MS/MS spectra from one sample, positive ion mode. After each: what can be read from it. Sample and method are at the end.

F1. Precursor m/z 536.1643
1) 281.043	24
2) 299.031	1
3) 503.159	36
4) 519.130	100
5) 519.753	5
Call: Likely siloxane background ion. This scan alone may not settle the call. Retention time: 0.1 min.

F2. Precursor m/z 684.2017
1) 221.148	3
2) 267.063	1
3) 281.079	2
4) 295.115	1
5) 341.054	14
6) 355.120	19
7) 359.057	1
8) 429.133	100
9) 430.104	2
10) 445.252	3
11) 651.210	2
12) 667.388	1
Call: Likely siloxane background ion. This scan alone may not settle the call. Retention time: 0.2 min.

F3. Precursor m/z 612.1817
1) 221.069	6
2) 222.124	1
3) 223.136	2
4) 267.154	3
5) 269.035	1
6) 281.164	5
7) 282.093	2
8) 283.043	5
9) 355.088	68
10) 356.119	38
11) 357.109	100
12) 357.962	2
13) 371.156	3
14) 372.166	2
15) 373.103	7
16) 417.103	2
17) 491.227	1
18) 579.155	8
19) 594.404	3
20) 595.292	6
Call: Likely siloxane background ion. This scan alone may not settle the call. Retention time: 0.2 min.

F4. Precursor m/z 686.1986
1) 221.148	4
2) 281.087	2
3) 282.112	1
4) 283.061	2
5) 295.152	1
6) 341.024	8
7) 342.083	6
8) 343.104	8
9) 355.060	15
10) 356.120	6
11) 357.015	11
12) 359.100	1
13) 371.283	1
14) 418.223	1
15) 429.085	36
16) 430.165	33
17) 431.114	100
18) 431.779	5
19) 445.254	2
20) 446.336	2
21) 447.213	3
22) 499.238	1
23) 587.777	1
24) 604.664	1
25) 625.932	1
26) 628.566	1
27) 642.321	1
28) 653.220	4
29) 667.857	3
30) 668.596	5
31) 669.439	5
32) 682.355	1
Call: Likely siloxane background ion. This scan alone may not settle the call. Retention time: 0.3 min.

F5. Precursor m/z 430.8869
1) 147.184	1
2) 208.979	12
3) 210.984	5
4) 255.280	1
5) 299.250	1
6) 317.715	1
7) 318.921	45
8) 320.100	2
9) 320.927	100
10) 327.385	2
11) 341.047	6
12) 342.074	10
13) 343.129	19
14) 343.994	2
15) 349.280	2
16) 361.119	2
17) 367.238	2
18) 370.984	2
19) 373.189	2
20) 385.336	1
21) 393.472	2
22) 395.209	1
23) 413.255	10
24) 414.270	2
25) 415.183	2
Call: Likely inorganic or metal-containing ion. This scan alone may not settle the call. Retention time: 0.3 min.

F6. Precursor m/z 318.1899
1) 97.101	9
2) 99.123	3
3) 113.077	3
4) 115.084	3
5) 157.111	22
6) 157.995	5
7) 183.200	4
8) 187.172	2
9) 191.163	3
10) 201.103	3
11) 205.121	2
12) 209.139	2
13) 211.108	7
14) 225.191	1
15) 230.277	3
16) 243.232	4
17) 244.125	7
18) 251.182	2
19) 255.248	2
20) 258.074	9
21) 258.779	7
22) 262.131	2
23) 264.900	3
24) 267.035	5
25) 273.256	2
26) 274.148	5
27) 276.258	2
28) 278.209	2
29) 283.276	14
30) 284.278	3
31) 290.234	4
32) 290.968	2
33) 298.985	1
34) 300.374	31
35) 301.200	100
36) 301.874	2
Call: Composition C15H28NO6+; not identified further. This scan alone may not settle the call. Much of the strong signal is not assigned to this ion. Retention time: 0.4 min.

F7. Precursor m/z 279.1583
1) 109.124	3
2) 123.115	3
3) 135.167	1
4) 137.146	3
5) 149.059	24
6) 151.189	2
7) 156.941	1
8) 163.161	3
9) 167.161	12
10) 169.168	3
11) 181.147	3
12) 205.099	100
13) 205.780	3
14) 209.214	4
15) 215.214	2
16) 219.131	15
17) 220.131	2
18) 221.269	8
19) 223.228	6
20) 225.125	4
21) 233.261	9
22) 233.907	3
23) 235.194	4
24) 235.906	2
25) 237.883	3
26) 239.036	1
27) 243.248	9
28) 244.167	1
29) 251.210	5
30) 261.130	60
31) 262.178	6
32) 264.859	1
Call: Composition C16H23O4+; not identified further. This scan alone may not settle the call. Much of the strong signal is not assigned to this ion. Retention time: 0.5 min.

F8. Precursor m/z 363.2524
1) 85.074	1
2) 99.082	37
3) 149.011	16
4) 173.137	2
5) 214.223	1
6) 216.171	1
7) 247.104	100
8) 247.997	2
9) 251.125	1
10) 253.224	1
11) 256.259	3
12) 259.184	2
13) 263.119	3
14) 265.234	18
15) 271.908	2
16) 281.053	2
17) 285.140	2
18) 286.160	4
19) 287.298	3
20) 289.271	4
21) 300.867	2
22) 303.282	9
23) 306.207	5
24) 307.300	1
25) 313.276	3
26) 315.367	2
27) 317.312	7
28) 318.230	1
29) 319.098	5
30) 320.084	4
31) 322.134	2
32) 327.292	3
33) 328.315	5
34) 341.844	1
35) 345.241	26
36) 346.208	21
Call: Best ion formula, uncertain: C22H35O4+. Much of the strong signal is not assigned to this ion. Retention time: 0.5 min.

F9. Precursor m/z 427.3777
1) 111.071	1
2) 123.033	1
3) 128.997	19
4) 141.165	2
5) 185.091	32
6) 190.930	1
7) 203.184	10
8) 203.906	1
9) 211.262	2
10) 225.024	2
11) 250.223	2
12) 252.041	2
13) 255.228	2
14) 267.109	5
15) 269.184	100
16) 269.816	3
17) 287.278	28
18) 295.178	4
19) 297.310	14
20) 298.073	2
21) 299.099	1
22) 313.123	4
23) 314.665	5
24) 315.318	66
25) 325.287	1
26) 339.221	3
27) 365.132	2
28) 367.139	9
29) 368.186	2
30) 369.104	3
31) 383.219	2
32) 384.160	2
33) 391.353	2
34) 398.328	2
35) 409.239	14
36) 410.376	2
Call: Best ion formula, uncertain: C26H51O4+. This scan alone may not settle the call. Much of the strong signal is not assigned to this ion. Retention time: 0.6 min.

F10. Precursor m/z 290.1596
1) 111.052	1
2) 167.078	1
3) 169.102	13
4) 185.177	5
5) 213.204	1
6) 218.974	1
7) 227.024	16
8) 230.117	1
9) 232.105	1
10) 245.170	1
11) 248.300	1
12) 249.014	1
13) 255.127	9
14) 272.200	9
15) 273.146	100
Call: Composition C13H24NO6+; not identified further. This scan alone may not settle the call. Much of the strong signal is not assigned to this ion. Retention time: 0.9 min.

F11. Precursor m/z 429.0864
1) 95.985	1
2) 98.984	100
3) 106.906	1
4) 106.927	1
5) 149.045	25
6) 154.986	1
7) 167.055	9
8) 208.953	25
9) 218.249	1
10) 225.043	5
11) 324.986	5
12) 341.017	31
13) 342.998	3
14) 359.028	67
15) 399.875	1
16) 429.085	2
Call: Likely magnesium adduct ion: MgC18H19N3O6S+. Retention time: 0.9 min.

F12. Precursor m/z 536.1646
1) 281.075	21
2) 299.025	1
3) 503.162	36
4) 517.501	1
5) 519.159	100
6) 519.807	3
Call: Likely siloxane background ion. This scan alone may not settle the call. Retention time: 1.1 min.

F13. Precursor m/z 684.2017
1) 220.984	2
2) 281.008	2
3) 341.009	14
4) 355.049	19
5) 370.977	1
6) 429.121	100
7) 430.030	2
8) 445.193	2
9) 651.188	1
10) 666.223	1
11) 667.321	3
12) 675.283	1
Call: Likely siloxane background ion. This scan alone may not settle the call. Retention time: 1.2 min.

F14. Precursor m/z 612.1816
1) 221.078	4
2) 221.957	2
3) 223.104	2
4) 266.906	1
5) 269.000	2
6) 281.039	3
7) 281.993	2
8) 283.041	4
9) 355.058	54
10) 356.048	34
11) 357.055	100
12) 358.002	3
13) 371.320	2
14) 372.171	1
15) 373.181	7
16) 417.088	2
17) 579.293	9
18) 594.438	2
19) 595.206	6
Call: Likely siloxane background ion. This scan alone may not settle the call. Retention time: 1.2 min.

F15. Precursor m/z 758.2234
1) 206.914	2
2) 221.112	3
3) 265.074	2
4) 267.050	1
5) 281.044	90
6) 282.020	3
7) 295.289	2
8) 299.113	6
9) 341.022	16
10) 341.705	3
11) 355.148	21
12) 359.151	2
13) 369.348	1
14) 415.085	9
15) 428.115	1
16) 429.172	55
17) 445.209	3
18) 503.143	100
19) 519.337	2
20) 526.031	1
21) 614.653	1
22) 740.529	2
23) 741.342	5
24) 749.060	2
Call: Likely siloxane background ion. This scan alone may not settle the call. Retention time: 1.3 min.

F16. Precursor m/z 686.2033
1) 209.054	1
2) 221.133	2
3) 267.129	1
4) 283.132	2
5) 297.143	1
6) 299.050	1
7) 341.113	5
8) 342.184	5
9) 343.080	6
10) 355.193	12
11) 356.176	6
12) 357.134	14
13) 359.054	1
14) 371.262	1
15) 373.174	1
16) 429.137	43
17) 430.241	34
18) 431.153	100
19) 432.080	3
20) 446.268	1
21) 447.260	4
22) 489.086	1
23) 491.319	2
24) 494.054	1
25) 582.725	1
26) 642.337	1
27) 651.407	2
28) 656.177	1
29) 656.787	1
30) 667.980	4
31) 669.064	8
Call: Likely siloxane background ion. This scan alone may not settle the call. Retention time: 1.3 min.

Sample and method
Species: Homo sapiens
Instrument: LTQ Orbitrap Velos
This injection: time: 12 h; treatment: mock infection (control); material: primary lung fibroblasts; method: lipidomics LC-MS/MS, HSST3 column, positive mode
Data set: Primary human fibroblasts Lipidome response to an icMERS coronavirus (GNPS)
